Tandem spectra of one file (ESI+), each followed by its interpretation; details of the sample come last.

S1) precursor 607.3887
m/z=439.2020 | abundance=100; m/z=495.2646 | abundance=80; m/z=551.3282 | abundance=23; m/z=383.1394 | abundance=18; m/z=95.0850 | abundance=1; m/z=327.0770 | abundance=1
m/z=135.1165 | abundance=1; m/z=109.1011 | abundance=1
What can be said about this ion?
Neutral losses: C4H8 to 551.3282. Ion C38H56O4P+, likely [M+H]+ of C38H55O4P; structure open. Class: Organic phosphoric acids and derivatives. Observed at 719 s.
Ranked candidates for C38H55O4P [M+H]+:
CC(C)(C)c1ccc(OP(=O)(Oc2ccc(C(C)(C)C)cc2C(C)(C)C)Oc2ccc(C(C)(C)C)cc2C(C)(C)C)cc1 (in silico), p=16%
(2-tert-butylphenyl) bis(2,4-ditert-butylphenyl) phosphate, CC(C)(C)c1ccc(OP(=O)(Oc2ccccc2C(C)(C)C)Oc2ccc(C(C)(C)C)cc2C(C)(C)C)c(C(C)(C)C)c1, p=4%
none of these, p=80%

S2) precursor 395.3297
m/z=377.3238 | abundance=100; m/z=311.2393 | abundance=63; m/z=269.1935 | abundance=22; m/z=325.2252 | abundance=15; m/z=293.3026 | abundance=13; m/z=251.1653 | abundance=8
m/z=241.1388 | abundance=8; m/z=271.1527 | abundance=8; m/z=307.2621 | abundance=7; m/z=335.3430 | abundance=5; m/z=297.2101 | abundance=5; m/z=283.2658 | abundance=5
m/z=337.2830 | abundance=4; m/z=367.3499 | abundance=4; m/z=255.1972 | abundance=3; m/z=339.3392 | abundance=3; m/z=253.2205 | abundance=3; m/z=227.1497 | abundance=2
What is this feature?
Ion formula C28H43O+; adduct and structure open. A better scan would help confirm this. Observed at 724 s.

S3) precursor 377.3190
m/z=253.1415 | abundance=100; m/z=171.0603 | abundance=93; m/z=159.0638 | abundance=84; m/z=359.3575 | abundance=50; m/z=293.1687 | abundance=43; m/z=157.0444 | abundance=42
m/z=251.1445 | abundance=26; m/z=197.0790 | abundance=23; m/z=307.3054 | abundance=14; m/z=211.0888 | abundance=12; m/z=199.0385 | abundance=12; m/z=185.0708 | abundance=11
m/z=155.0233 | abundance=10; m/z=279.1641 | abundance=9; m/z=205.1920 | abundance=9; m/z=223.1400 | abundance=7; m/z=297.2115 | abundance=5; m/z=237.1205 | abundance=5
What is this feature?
Tentative composition C28H41+. A better scan would help confirm this. Much of the strong signal is not assigned to this ion. Observed at 721 s.

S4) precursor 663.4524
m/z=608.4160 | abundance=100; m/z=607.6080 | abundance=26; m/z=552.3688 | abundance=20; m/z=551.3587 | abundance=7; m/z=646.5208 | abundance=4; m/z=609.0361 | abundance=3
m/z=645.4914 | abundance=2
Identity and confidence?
Ion formula C42H64O4P+; adduct and structure open. A better scan would help confirm this. Observed at 718 s.

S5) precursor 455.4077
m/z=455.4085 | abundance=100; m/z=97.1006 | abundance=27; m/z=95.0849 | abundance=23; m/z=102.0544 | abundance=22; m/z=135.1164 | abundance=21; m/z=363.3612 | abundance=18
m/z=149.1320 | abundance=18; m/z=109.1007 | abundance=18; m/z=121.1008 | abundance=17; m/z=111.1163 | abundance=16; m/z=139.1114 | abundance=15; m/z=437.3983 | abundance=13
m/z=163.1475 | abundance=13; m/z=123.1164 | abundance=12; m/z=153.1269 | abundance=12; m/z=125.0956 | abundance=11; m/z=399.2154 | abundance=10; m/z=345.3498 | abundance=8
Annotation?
Neutral losses: H2O to 437.3983. Ion C28H55O4+, likely [M+H]+ of C28H54O4; structure open. Observed at 708 s.

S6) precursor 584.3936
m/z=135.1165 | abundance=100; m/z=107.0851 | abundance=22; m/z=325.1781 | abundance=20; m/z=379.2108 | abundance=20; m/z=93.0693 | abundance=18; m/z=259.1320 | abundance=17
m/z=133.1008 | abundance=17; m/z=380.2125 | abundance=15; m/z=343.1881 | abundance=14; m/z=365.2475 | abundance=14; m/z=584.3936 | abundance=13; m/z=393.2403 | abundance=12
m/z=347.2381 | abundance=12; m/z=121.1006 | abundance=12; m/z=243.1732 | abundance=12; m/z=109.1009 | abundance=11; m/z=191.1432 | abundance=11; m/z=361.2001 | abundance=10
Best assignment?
Low-mass fragments fit 135.1165 C10H15+, 107.0851 C8H11+, 93.0693 C7H9+. Observed at 716 s.

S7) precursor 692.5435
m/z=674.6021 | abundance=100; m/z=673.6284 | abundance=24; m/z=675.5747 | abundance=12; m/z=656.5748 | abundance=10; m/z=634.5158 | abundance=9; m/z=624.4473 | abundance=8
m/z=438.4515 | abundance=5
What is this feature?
Reads as inorganic or metal-containing ion. Observed at 706 s.

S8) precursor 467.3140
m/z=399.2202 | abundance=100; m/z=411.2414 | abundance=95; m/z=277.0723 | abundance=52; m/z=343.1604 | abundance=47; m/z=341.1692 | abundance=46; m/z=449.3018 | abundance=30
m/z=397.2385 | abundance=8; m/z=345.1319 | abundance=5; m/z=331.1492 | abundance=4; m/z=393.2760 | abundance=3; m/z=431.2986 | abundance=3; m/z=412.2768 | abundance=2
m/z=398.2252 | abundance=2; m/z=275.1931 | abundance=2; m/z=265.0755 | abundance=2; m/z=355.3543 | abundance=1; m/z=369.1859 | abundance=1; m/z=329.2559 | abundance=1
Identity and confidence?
Tentative composition C30H43O4+. A better scan would help confirm this. Much of the strong signal is not assigned to this ion. Observed at 723 s.

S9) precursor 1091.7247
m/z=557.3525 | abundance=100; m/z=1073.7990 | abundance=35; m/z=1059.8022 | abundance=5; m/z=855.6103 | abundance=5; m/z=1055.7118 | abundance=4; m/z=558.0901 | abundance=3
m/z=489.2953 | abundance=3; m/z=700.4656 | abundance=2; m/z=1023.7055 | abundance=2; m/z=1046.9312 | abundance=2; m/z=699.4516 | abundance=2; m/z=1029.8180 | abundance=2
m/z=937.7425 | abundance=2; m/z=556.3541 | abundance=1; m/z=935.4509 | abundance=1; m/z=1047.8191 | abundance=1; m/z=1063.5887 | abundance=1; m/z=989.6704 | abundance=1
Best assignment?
Tentative composition C70H100NaO8+. This ion alone may not settle the call. Observed at 720 s.

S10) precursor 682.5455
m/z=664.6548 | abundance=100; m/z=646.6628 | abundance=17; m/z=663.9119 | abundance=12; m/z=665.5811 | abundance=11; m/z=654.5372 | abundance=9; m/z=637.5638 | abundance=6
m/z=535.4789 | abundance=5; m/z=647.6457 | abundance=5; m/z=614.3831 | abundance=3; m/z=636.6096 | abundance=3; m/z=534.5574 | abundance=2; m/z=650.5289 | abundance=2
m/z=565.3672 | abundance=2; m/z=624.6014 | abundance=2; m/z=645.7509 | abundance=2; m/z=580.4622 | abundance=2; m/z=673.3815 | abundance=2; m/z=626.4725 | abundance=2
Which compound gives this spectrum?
Reads as inorganic or metal-containing ion. Observed at 712 s.

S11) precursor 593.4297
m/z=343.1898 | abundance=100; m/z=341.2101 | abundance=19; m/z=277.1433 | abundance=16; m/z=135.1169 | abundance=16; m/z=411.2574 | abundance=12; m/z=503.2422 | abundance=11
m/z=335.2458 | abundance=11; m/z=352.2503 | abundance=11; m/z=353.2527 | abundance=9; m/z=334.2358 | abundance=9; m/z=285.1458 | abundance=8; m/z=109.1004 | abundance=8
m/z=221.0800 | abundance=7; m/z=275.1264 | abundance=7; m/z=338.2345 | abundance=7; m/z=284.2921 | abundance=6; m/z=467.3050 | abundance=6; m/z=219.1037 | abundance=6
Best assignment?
Low-mass fragments fit 135.1169 C10H15+, 109.1004 C8H13+. Observed at 713 s.

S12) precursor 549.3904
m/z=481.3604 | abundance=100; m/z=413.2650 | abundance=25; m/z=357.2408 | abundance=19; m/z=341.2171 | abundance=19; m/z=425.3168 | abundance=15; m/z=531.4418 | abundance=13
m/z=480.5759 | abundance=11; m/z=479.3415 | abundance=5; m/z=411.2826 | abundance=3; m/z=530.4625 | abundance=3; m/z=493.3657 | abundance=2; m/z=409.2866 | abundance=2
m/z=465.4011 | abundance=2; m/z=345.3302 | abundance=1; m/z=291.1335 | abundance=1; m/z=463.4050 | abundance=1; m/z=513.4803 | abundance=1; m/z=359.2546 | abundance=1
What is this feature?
Tentative composition C36H53O4+. A better scan would help confirm this. Much of the strong signal is not assigned to this ion. Observed at 710 s.

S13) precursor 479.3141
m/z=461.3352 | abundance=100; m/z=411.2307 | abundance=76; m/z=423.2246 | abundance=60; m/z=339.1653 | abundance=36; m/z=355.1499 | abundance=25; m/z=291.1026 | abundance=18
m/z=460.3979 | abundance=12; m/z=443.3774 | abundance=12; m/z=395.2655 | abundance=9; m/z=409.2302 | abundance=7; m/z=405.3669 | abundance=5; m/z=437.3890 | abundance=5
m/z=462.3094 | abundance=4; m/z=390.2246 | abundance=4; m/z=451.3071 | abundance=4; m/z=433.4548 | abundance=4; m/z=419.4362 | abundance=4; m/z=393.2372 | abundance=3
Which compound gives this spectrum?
Tentative composition C31H43O4+. A better scan would help confirm this. Much of the strong signal is not assigned to this ion. Observed at 707 s.

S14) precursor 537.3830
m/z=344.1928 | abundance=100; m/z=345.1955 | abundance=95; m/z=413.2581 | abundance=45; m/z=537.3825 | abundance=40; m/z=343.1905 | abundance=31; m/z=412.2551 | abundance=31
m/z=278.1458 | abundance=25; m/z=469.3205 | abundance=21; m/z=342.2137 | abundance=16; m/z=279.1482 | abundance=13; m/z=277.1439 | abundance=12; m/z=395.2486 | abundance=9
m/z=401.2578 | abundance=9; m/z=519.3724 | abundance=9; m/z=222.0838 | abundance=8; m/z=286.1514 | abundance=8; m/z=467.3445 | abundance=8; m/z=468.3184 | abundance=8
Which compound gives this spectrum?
Neutral losses: C5H8 to 469.3205. Tentative composition C35H51O4+. What was isolated is the M+2 isotope of that ion. Observed at 714 s.

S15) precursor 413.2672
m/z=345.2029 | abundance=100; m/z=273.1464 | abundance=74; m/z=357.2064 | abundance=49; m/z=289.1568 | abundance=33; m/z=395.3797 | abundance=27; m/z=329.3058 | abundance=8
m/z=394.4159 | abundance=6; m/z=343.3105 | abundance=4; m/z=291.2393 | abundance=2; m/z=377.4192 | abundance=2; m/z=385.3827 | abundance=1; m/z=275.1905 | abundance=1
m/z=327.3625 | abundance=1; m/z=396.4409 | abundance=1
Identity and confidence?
Tentative composition C26H37O4+. Observed at 706 s.

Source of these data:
Source given for the study: soil microbial community
Acquired on: LTQ Orbitrap Velos Pro
Run details: treatment: rewetting with water to 19% gravimetric water; material: arid grassland soil; method: LC-MS/MS positive mode, reversed-phase lipidomics; time: 20 min after wet-up
Title: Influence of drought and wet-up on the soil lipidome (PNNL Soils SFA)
Tags: soil lipidomics, drought, wet-up
Repository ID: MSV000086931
